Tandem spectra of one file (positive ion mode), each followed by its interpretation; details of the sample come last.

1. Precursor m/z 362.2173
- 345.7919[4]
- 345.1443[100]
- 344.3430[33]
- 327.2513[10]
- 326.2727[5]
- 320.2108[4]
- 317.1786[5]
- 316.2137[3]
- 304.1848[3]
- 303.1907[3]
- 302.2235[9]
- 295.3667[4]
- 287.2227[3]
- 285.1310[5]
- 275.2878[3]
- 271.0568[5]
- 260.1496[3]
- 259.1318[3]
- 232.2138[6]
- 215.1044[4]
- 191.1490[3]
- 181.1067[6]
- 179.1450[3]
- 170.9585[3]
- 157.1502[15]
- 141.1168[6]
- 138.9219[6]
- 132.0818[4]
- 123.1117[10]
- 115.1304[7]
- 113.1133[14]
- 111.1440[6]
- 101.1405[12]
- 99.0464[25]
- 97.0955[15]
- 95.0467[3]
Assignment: Ion formula C17H32NO7+; adduct and structure open. A better scan would help confirm this. Retention 11.0 min.

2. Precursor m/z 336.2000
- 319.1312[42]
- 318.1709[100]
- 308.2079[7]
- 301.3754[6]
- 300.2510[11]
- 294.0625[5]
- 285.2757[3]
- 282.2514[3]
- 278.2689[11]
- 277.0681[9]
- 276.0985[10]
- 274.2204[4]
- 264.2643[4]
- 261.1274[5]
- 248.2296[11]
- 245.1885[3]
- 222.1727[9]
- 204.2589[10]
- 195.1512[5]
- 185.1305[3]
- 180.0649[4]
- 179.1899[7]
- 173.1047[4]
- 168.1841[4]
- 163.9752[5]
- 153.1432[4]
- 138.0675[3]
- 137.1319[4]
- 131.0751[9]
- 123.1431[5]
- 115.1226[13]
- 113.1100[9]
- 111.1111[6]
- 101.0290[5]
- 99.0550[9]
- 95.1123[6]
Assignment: By mass alone: 115.1226 C6H15N2+, 99.0550 C4H7N2O+. Retention 9.9 min.

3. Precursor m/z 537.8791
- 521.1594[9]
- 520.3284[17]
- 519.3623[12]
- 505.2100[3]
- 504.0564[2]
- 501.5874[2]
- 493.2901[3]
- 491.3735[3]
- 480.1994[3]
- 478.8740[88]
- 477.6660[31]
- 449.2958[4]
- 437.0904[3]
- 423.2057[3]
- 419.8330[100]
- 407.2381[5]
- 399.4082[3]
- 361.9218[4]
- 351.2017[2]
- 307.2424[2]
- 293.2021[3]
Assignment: Likely inorganic or metal-containing ion. A better scan would help confirm this. Retention 11.0 min.

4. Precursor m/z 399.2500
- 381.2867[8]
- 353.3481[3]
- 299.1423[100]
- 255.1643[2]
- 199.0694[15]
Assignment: Ion formula C18H40O7P+; adduct and structure open. A better scan would help confirm this. Much of the strong signal is not assigned to this ion. Retention 11.1 min.

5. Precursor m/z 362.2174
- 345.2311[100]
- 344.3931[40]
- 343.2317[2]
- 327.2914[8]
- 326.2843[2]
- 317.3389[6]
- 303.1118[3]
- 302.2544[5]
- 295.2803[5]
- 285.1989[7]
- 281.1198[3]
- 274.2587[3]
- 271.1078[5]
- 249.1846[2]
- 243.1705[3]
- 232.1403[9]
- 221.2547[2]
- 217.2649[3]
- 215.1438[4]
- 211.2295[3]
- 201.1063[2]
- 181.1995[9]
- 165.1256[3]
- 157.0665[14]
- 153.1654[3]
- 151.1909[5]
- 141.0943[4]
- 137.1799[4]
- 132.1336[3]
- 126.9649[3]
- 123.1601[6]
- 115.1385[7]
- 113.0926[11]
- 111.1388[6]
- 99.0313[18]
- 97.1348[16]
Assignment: Ion formula C17H32NO7+; adduct and structure open. A better scan would help confirm this. Retention 10.4 min.

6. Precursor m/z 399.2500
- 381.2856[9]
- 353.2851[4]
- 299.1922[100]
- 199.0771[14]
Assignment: Ion formula C18H40O7P+; adduct and structure open. A better scan would help confirm this. Much of the strong signal is not assigned to this ion. Retention 10.7 min.

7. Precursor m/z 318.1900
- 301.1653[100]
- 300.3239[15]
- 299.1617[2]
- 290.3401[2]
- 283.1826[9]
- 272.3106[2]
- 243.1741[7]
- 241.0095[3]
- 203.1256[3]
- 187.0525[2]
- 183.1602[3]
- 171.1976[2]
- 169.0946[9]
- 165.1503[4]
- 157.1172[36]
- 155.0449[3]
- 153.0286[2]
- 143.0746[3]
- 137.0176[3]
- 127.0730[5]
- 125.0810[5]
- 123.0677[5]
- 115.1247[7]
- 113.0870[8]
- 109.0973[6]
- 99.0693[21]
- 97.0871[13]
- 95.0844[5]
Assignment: Likely formula C15H24O6 ([M+NH4]+, ion C15H28NO6+). A better scan would help confirm this. Retention 10.8 min.
Peak assignments: 301.1653 C15H25O6+

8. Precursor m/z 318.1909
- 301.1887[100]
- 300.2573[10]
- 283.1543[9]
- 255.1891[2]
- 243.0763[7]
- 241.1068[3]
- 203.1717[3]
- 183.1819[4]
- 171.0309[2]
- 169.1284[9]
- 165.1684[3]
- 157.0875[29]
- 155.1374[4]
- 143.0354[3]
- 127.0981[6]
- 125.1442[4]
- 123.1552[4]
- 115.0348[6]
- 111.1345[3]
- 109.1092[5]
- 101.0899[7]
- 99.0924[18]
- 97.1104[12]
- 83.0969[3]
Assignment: Ion formula C15H28NO6+; adduct and structure open. A better scan would help confirm this. Retention 10.3 min.
Peak assignments: 283.1543 C15H23O5+

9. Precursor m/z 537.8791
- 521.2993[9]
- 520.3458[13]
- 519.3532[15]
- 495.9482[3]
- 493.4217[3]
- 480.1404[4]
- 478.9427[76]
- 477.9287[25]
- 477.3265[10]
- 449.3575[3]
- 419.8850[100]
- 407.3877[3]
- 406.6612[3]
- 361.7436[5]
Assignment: Likely inorganic or metal-containing ion. A better scan would help confirm this. Retention 10.5 min.

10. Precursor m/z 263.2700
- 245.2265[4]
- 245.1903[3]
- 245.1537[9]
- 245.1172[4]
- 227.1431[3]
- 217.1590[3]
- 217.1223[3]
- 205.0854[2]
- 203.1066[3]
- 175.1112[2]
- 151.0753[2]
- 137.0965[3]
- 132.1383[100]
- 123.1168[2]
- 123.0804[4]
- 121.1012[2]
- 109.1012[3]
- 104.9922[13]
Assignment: Ion formula probably C14H35N2O2+. Retention 10.1 min.
Peak assignments: 132.1383 C7H18NO+

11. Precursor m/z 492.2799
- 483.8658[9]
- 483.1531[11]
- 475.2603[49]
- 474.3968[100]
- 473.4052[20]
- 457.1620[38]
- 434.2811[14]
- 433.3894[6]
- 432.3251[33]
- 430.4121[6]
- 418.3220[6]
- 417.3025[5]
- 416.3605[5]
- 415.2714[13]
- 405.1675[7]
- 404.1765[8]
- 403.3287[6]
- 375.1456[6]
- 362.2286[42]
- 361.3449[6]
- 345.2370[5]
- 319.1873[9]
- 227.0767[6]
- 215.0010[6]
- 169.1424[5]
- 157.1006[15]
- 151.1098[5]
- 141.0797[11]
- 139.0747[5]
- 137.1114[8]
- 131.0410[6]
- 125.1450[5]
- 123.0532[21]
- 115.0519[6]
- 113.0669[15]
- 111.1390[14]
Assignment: Ion formula C23H42NO10+; adduct and structure open. A better scan would help confirm this. Retention 10.1 min.

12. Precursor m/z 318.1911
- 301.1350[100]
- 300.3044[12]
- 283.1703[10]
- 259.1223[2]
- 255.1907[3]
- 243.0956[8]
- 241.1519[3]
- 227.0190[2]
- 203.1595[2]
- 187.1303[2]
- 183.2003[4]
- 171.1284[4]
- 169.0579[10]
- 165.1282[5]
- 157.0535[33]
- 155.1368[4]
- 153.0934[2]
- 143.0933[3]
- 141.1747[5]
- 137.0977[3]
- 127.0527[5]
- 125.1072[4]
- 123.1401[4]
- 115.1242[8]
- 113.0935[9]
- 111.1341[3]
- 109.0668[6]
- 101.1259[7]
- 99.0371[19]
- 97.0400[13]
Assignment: Ion formula C15H28NO6+; adduct and structure open. A better scan would help confirm this. Much of the strong signal is not assigned to this ion. Retention 9.6 min.

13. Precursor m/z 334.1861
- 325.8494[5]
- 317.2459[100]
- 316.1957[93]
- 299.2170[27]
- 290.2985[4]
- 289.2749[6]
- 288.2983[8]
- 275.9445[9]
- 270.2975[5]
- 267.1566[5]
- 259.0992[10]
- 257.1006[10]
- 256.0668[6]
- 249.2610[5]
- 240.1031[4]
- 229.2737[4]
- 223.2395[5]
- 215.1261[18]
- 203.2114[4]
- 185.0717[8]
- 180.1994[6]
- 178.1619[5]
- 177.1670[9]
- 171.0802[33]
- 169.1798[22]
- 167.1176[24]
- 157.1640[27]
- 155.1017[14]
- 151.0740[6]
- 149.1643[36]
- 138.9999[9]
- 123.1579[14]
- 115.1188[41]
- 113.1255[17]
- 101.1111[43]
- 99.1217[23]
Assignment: By mass alone: 167.1176 C9H15N2O+. Retention 10.0 min.

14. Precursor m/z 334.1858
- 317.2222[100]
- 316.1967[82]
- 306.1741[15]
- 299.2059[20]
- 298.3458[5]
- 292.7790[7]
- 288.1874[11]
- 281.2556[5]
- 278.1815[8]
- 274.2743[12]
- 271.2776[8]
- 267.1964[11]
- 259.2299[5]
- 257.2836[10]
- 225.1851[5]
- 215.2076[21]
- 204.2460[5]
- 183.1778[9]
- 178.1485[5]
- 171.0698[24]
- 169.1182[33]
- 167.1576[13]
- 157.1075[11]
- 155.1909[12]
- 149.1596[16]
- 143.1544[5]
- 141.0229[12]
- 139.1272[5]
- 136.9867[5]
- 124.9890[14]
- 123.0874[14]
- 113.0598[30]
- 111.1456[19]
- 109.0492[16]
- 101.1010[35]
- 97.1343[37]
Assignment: By mass alone: 143.1544 C8H19N2+, 113.0598 C6H9O2+, 109.0492 C3H9O4+. Retention 9.6 min.

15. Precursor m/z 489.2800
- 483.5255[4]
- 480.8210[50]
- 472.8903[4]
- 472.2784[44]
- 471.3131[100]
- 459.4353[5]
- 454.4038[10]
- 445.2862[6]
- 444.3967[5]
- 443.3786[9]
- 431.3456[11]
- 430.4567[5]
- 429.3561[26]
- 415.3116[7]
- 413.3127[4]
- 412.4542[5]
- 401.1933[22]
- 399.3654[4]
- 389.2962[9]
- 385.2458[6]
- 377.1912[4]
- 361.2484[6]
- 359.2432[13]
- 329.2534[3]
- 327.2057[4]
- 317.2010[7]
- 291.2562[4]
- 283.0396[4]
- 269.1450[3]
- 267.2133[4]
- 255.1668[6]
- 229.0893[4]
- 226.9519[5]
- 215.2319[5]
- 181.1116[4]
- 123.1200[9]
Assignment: Ion formula probably C26H42NaO7+. A better scan would help confirm this. Retention 9.7 min.

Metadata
Instrument: LTQ Velos ETD
Sample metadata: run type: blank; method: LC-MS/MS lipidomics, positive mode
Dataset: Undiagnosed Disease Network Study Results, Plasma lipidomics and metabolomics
